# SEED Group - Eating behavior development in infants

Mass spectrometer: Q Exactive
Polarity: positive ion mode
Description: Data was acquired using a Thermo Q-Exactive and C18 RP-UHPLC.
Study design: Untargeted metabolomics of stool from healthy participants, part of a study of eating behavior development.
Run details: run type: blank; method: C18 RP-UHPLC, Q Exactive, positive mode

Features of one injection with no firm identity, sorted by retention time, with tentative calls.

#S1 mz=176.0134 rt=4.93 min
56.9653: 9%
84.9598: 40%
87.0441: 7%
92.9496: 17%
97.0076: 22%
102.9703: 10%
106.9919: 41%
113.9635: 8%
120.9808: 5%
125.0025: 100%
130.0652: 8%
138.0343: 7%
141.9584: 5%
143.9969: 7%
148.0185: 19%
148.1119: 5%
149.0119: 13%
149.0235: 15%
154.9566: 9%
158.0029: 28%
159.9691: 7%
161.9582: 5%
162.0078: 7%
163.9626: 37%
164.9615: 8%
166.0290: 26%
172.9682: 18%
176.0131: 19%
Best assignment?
Probably not a sample metabolite as such: calcium adduct ion, CaC6H6N3O+. (p = 0.83)

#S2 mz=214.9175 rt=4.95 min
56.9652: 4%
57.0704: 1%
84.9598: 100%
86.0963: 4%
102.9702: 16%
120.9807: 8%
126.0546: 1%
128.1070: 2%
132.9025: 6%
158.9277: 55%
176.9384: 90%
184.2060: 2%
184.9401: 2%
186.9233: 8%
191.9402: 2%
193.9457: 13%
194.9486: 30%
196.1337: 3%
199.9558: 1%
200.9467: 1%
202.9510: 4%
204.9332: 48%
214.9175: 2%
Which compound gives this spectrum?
Likely inorganic or metal-containing ion. (p = 0.80)

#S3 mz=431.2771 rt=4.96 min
73.9082: 6%
89.0598: 100%
90.9767: 14%
119.0857: 58% (C9H11+)
120.0889: 25%
133.0645: 25% (C9H9O+)
133.0857: 68%
135.0807: 27% (C9H11O+)
177.1119: 14%
236.9202: 7%
292.9612: 6%
431.2768: 96% (C24H40NaO5+ precursor)
Identity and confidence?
Best ion formula, uncertain: C24H40NaO5+. This scan alone may not settle the call. (p = 0.81)

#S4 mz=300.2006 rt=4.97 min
58.0656: 2%
69.0703: 3%
81.0700: 6% (C6H9+)
84.0808: 2%
84.9599: 7%
89.0597: 100% (C4H9O2+ (piece *CCOCCO))
95.0853: 3%
97.1011: 2%
123.1169: 4%
133.0859: 50% (C6H13O3+ (piece *CCOCCOCCO))
176.9377: 3%
177.1122: 13%
180.9308: 3%
195.1225: 2%
204.9333: 13%
208.9272: 5%
218.9112: 3%
222.9435: 3%
230.9309: 8%
232.9279: 3%
236.9212: 28%
236.9466: 4%
239.1493: 3%
248.9395: 13%
254.9319: 23%
265.9121: 3%
276.9556: 3%
283.1746: 34% (C12H27O7+)
Annotation?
[M+NH4]+ of C12H26O7, probably Hexaethylene glycol, OCCOCCOCCOCCOCCOCCO. (p = 0.80).
Candidates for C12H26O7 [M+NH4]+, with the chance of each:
- Hexaethylene glycol, OCCOCCOCCOCCOCCOCCO (0.80)
- something else (0.20)

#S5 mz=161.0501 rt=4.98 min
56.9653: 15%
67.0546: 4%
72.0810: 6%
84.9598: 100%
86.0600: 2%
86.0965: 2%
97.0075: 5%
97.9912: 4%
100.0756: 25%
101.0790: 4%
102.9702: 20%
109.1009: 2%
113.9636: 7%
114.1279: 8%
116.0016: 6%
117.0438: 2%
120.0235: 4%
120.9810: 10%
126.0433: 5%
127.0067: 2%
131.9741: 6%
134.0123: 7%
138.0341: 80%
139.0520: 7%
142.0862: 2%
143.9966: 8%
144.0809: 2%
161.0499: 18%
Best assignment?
No confident match or formula.

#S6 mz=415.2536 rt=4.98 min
69.0701: 2%
73.0288: 11% (C3H5O2+)
81.0702: 9% (C6H9+)
87.0442: 3%
89.0597: 100% (C4H9O2+)
95.0856: 4% (C7H11+)
105.0700: 2%
107.0706: 3%
119.0862: 3%
133.0858: 56% (C6H13O3+)
159.1788: 2%
175.1484: 9% (C13H19+)
177.1122: 10% (C8H17O4+)
198.0004: 2%
202.0742: 2%
350.8642: 3%
368.8769: 24%
369.8765: 4%
371.2262: 3%
374.8510: 3%
378.8676: 3%
386.8891: 4%
398.4562: 3%
Which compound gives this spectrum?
[M+H]+ of C18H38O10; best candidate, uncertain: Nonaethylene glycol, OCCOCCOCCOCCOCCOCCOCCOCCOCCO. Likely class: Organooxygen compounds. (p = 0.59).
Candidates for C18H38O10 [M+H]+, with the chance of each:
- Nonaethylene glycol, OCCOCCOCCOCCOCCOCCOCCOCCOCCO (0.59)
- something else (0.41)

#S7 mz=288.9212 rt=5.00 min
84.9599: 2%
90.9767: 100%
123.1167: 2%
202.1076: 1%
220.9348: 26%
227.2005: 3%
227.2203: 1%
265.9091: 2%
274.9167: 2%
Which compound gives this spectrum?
Likely inorganic or metal-containing ion. (p = 0.80)

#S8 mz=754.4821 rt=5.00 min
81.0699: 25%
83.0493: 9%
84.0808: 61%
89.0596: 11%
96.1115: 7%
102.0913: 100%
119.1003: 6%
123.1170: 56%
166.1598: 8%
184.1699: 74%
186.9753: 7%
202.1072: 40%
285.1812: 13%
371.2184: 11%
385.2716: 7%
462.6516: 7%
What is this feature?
Fragments with one fitting formula: 166.1598 C11H20N+, 123.1170 C9H15+, 89.0596 C4H9O2+, 84.0808 C5H10N+, 83.0493 C5H7O+, 81.0699 C6H9+. Often a marker: 84.0808 (lysine or pipecolate immonium); isomers are possible.

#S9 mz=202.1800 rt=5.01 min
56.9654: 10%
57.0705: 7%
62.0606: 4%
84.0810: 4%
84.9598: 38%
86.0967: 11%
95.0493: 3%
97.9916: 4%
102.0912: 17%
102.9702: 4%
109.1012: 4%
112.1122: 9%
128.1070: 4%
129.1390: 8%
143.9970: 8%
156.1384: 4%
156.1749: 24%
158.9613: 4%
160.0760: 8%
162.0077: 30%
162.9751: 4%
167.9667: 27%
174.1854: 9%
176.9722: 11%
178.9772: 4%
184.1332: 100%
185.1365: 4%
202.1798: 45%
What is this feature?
Ion C11H24NO2+, likely [M+H]+ of C11H23NO2; structure open. Some main peaks are unassigned, so the spectrum may be mixed.

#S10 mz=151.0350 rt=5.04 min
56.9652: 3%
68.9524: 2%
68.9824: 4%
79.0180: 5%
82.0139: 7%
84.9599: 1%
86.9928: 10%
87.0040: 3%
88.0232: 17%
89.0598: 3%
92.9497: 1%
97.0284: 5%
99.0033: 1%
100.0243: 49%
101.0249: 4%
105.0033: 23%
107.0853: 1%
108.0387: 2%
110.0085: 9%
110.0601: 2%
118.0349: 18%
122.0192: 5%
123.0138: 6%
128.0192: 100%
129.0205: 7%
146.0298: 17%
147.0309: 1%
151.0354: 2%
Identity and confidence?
Probably not a sample metabolite as such: magnesium adduct ion, MgC5H7N2O2+. This scan alone may not settle the call. (p = 0.77)

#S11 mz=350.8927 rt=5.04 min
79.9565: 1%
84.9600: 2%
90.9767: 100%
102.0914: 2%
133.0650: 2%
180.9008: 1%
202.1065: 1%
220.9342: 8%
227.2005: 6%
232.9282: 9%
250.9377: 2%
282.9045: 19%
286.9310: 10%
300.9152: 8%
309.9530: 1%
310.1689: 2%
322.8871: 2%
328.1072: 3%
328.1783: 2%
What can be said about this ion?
Likely inorganic or metal-containing ion. (p = 0.80)

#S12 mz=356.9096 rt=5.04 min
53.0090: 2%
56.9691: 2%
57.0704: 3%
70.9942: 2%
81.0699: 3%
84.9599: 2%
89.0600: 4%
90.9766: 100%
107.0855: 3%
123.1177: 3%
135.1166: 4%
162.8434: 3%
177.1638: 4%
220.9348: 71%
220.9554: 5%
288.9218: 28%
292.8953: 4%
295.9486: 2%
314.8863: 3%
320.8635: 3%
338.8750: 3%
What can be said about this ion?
Likely inorganic or metal-containing ion. This scan alone may not settle the call. (p = 0.78)

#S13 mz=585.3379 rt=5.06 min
55.0547: 3%
56.0500: 4%
57.0704: 3%
67.0544: 4% (C5H7+)
81.0700: 25% (C6H9+)
84.0445: 6% (C4H6NO+)
84.0808: 11% (C5H10N+)
86.0601: 3%
89.0596: 4%
95.0856: 5% (C7H11+)
99.0440: 7% (C5H7O2+)
102.0913: 11% (C5H12NO+)
115.0389: 14% (C5H7O3+)
123.1168: 73% (C9H15+)
145.0496: 9% (C6H9O4+)
159.0653: 25% (C7H11O4+)
176.0919: 3%
202.1072: 46% (C9H16NO4+)
203.1107: 3%
216.1231: 100% (C10H18NO4+)
217.1266: 5%
228.1237: 3%
242.1383: 4% (C12H20NO4+)
324.2168: 20% (C18H30NO4+)
331.1863: 3%
371.2177: 52% (C18H31N2O6+)
372.2219: 4%
585.3392: 22% (C29H49N2O10+ precursor)
Best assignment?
Best ion formula, uncertain: C29H49N2O10+. (p = 0.58)

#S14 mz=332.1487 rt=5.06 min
57.0703: 4%
61.9482: 2%
61.9514: 2%
69.0707: 2%
81.0702: 3%
84.9598: 5%
95.0854: 4% (C7H11+)
105.0332: 12% (C7H5O+)
113.9182: 2%
123.1174: 3%
135.0025: 9%
149.0597: 100% (C9H9O2+)
150.0636: 5%
219.0541: 4%
227.2006: 4%
232.9299: 2%
288.8894: 3%
290.8961: 4%
297.8957: 3%
308.9031: 5%
320.8809: 3%
Identity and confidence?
[M+NH4]+ of C18H18O5; probably Diethylene glycol dibenzoate, O=C(OCCOCCOC(=O)c1ccccc1)c1ccccc1 or a near isomer. Likely class: Benzene and substituted derivatives. (p = 0.87).
Candidates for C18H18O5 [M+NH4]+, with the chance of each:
- Diethylene glycol dibenzoate, O=C(OCCOCCOC(=O)c1ccccc1)c1ccccc1 (0.39)
- something else (0.61)

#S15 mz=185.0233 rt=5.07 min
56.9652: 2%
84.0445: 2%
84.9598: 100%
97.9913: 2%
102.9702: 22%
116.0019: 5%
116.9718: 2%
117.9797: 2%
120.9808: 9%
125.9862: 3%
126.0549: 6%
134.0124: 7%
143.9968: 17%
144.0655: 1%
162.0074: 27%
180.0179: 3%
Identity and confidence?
Probably not a sample metabolite as such: calcium adduct ion, CaC5H9N2O3+. (p = 0.93)

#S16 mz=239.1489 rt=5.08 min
56.9652: 1%
57.0703: 2%
81.0700: 1%
84.9598: 26%
87.0442: 1%
89.0597: 100% (C4H9O2+ (piece *CCOCCO))
90.0631: 3%
102.9700: 4%
105.0334: 3%
107.0703: 4%
120.9808: 1%
132.9659: 1%
133.0859: 39% (C6H13O3+ (piece *CCOCCOCCO))
151.0964: 4%
177.1121: 4%
188.9550: 4%
195.1222: 3%
198.0009: 14%
206.9662: 4%
212.9383: 1%
216.0115: 17%
216.9506: 21%
220.0961: 1%
234.9611: 23%
239.1476: 6% (C10H23O6+ precursor)
What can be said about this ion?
[M+H]+ of C10H22O6, probably pentaethylene glycol, OCCOCCOCCOCCOCCO. Likely class: Organooxygen compounds. (p = 0.87).
Candidates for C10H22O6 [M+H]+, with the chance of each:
- pentaethylene glycol, OCCOCCOCCOCCOCCO (0.87)
- something else (0.13)

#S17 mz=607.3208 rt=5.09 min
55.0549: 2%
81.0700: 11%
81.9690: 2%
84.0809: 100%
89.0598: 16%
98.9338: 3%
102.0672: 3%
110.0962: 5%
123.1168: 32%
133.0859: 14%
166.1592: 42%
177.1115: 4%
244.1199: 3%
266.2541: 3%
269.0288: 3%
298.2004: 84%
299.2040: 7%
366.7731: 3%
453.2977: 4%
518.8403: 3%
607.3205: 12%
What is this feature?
Fragments with one fitting formula: 166.1592 C11H20N+, 123.1168 C9H15+, 110.0962 C7H12N+, 89.0598 C4H9O2+, 84.0809 C5H10N+, 81.0700 C6H9+. Often a marker: 89.0598 (polyethylene glycol unit), 84.0809 (lysine or pipecolate immonium); isomers are possible.

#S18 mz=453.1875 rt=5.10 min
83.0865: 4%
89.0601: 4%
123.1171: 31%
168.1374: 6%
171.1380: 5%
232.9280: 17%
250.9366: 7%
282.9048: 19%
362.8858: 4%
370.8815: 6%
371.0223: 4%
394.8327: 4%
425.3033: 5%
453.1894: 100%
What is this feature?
Best ion formula, uncertain: C24H30NaO7+. Another ion of the same compound would help confirm this.

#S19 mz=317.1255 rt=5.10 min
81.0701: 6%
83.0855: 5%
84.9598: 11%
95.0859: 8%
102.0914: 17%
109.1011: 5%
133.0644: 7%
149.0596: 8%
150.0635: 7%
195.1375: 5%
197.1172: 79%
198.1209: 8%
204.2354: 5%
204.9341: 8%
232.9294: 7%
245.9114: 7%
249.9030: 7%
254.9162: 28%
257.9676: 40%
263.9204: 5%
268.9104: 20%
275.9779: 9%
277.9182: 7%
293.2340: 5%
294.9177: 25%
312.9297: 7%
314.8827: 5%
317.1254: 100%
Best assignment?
Fragments with one fitting formula: 109.1011 C8H13+, 102.0914 C5H12NO+, 95.0859 C7H11+, 83.0855 C6H11+, 81.0701 C6H9+.
